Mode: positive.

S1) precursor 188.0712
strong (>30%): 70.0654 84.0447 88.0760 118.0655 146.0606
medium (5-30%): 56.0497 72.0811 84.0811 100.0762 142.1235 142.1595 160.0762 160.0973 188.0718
Composition C11H10NO2+; not identified further. Energy setting: 50.

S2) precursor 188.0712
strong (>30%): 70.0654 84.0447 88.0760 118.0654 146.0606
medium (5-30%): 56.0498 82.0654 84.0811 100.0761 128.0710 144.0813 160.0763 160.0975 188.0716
Composition C11H10NO2+; not identified further. Energy setting: 50.

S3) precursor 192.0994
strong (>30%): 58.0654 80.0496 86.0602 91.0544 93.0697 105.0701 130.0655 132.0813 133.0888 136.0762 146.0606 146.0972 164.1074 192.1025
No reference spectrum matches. No formula scored well. By mass alone: 146.0606 C9H8NO+, 136.0762 C8H10NO+, 86.0602 C4H8NO+, 80.0496 C5H6N+, 58.0654 C3H8N+. Commonly read as 136.0762 (tyrosine immonium), though other structures fit. Energy setting: 60.

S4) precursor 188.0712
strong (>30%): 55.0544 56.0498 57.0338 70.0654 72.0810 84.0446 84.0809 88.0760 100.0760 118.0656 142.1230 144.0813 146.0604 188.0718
Composition C11H10NO2+; not identified further. Energy setting: 50.

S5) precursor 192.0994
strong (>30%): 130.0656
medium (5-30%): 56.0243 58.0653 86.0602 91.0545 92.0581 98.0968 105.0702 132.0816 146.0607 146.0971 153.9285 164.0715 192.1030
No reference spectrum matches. No formula scored well. By mass alone: 98.0968 C6H12N+, 86.0602 C4H8NO+, 58.0653 C3H8N+. Energy setting: 60.

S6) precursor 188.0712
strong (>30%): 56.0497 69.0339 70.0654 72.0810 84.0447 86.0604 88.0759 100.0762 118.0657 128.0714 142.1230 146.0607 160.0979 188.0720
Composition C11H10NO2+; not identified further. Energy setting: 50.

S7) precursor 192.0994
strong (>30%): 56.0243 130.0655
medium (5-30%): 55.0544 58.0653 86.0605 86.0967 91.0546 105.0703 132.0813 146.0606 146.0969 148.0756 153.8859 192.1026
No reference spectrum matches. No formula scored well. By mass alone: 146.0606 C9H8NO+, 86.0967 C5H12N+, 86.0605 C4H8NO+, 58.0653 C3H8N+, 55.0544 C4H7+. Energy setting: 60.

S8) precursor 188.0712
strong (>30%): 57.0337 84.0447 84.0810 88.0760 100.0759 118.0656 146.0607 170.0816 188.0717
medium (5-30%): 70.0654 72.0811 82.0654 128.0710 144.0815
Composition C11H10NO2+; not identified further. Energy setting: 50.

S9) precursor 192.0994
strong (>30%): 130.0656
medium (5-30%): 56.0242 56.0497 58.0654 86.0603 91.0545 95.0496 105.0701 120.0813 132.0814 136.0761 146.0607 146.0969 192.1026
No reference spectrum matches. No formula scored well. By mass alone: 136.0761 C8H10NO+, 120.0813 C8H10N+, 95.0496 C6H7O+, 86.0603 C4H8NO+, 58.0654 C3H8N+, 56.0497 C3H6N+. Energy setting: 60.

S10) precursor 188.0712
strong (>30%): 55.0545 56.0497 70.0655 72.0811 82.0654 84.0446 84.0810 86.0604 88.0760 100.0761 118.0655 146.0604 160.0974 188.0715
Composition C11H10NO2+; not identified further. Energy setting: 50.

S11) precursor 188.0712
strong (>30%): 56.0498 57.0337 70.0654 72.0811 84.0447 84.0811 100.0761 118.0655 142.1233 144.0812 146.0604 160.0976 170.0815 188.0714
Composition C11H10NO2+; not identified further. Energy setting: 50.

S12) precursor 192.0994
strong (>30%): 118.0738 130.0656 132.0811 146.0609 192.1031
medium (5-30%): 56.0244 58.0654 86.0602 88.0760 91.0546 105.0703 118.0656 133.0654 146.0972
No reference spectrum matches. No formula scored well. By mass alone: 118.0656 C8H8N+, 88.0760 C4H10NO+, 86.0602 C4H8NO+, 58.0654 C3H8N+. Energy setting: 60.

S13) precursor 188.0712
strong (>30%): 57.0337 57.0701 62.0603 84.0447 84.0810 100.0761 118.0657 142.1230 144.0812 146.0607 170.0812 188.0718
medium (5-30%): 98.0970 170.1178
Composition C11H10NO2+; not identified further. Energy setting: 50.

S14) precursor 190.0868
strong (>30%): 130.0656 [C9H8N+ (loss of C2H4O2)]
medium (5-30%): 55.0180 [C3H3O+] 55.0545 [C4H7+] 58.0654 [C3H8N+] 72.0811 84.0812 86.0602 [C4H8NO+] 91.0546 [C7H7+ (loss of C4H5NO2)] 105.0703 [C8H9+ (loss of C3H3NO2)] 117.0704 [C9H9+ (loss of C2H3NO2)] 144.0814 [C10H10N+ (loss of CH2O2)] 162.0921 [C10H12NO+ (loss of CO)] 190.0872 [precursor]
weak (<5%): 134.0602 [C8H8NO+ (loss of C3H4O)]
Tentatively Indole-3-propionic acid, O=C(O)CCc1c[nH]c2ccccc12 (C11H11NO2, [M+H]+). Energy setting: 60.
Possible structures for C11H11NO2 [M+H]+ (probability): Indole-3-propionic acid, O=C(O)CCc1c[nH]c2ccccc12, p=54% | none of these, p=46%

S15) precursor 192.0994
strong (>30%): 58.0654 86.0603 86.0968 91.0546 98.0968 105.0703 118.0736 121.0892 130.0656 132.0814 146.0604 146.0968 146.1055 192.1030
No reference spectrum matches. No formula scored well. By mass alone: 98.0968 C6H12N+, 86.0968 C5H12N+, 86.0603 C4H8NO+, 58.0654 C3H8N+. Commonly read as 86.0968 (leucine or isoleucine immonium), though other structures fit. Energy setting: 60.

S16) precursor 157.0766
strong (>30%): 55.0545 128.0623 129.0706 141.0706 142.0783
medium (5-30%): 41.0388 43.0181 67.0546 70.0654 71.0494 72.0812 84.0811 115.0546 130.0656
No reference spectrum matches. No formula scored well. Neutral losses: HCN to 130.0656. By mass alone: 130.0656 C9H8N+, 129.0706 C10H9+, 115.0546 C9H7+, 67.0546 C5H7+, 55.0545 C4H7+, 41.0388 C3H5+. Commonly read as 130.0656 (indole methylene), though other structures fit. Energy setting: 80.

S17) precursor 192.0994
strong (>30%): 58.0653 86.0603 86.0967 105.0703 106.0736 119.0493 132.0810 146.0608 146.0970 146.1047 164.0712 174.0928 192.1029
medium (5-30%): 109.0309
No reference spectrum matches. No formula scored well. By mass alone: 86.0967 C5H12N+, 86.0603 C4H8NO+, 58.0653 C3H8N+. Commonly read as 86.0967 (leucine or isoleucine immonium), though other structures fit. Energy setting: 60.

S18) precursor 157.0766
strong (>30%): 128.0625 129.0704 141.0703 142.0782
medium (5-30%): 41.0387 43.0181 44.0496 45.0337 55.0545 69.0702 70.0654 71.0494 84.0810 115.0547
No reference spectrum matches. No formula scored well. By mass alone: 129.0704 C10H9+, 115.0547 C9H7+, 69.0702 C5H9+, 55.0545 C4H7+, 41.0387 C3H5+. Energy setting: 80.

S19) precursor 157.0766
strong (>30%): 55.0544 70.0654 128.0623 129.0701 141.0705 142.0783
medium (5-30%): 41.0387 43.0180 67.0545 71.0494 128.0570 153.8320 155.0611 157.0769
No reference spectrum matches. No formula scored well. By mass alone: 67.0545 C5H7+, 55.0544 C4H7+, 41.0387 C3H5+. Energy setting: 80.

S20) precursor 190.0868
strong (>30%): 44.0496 [C2H6N+] 55.0180 [C3H3O+] 55.0544 [C4H7+] 56.0497 [C3H6N+] 57.0338 [C3H5O+] 58.0652 [C3H8N+] 70.0654 [C4H8N+] 86.0603 [C4H8NO+] 98.0964 105.0702 [C8H9+ (loss of C3H3NO2)] 130.0658 [C9H8N+ (loss of C2H4O2)] 144.0815 [C10H10N+ (loss of CH2O2)] 162.0555 [C9H8NO2+ (loss of C2H4)] 190.0871 [precursor]
Tentatively Indole-3-propionic acid, O=C(O)CCc1c[nH]c2ccccc12 (C11H11NO2, [M+H]+). Energy setting: 60.
Possible structures for C11H11NO2 [M+H]+ (probability): Indole-3-propionic acid, O=C(O)CCc1c[nH]c2ccccc12, p=57% | none of these, p=43%

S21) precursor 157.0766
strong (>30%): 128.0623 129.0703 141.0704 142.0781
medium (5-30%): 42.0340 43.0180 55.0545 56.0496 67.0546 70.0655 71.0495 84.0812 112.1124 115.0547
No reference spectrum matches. No formula scored well. By mass alone: 129.0703 C10H9+, 115.0547 C9H7+, 67.0546 C5H7+, 55.0545 C4H7+. Energy setting: 80.

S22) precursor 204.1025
strong (>30%): 55.0544 [C4H7+] 84.0446 [C4H6NO+]
medium (5-30%): 54.0184 56.0496 [C3H6N+] 60.0447 [C2H6NO+] 67.0544 [C5H7+] 68.0497 [C4H6N+] 70.0654 [C4H8N+] 91.0546 [C7H7+] 96.0446 [C5H6NO+] 98.9720 118.9981 153.9751 175.2147
Composition C12H14NO2+; not identified further. A better scan would help confirm this. Energy setting: 80.

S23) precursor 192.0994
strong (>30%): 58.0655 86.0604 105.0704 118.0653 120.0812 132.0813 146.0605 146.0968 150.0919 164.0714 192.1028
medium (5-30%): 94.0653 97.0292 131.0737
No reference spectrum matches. No formula scored well. By mass alone: 150.0919 C9H12NO+, 146.0605 C9H8NO+, 120.0812 C8H10N+, 97.0292 C5H5O2+, 94.0653 C6H8N+, 86.0604 C4H8NO+, 58.0655 C3H8N+. Commonly read as 120.0812 (phenylalanine immonium), though other structures fit. Energy setting: 60.

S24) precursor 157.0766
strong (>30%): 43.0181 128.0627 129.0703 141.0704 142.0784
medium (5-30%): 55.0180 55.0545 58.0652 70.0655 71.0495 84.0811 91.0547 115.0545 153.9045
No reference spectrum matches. No formula scored well. By mass alone: 129.0703 C10H9+, 115.0545 C9H7+, 55.0545 C4H7+. Energy setting: 80.

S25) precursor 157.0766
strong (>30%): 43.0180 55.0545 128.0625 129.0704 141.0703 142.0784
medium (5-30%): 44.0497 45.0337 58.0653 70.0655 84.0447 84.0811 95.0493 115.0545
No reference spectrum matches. No formula scored well. By mass alone: 129.0704 C10H9+, 115.0545 C9H7+, 55.0545 C4H7+. Energy setting: 80.

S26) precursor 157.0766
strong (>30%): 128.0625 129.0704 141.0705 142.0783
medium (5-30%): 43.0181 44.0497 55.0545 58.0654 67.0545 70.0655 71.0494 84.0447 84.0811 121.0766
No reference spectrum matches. No formula scored well. By mass alone: 129.0704 C10H9+, 67.0545 C5H7+, 55.0545 C4H7+. Energy setting: 80.

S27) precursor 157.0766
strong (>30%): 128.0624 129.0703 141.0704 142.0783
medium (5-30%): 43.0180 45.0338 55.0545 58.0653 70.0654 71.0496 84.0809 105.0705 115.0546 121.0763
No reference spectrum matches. No formula scored well. By mass alone: 129.0703 C10H9+, 115.0546 C9H7+, 55.0545 C4H7+. Energy setting: 80.

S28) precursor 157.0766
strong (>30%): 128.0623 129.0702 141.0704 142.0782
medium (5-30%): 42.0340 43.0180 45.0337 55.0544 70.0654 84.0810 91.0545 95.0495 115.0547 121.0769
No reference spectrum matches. No formula scored well. By mass alone: 129.0702 C10H9+, 115.0547 C9H7+, 55.0544 C4H7+. Energy setting: 80.

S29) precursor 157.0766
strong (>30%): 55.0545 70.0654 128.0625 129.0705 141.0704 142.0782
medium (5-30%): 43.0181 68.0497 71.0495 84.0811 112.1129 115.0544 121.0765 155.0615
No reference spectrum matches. No formula scored well. By mass alone: 155.0615 C10H7N2+, 129.0705 C10H9+, 55.0545 C4H7+. Energy setting: 80.

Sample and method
Mass spectrometer: Thermo Orbitrap Exploris 480
Material: feces
Clinical group: ME/CFS patient
Extract: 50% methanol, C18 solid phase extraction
This injection: chromatography: Reversed phase; CORTECS UPLC T3 (50 x 2.1mm, 1.6um); condition: MECFS; sample source: Fecal sample
Study: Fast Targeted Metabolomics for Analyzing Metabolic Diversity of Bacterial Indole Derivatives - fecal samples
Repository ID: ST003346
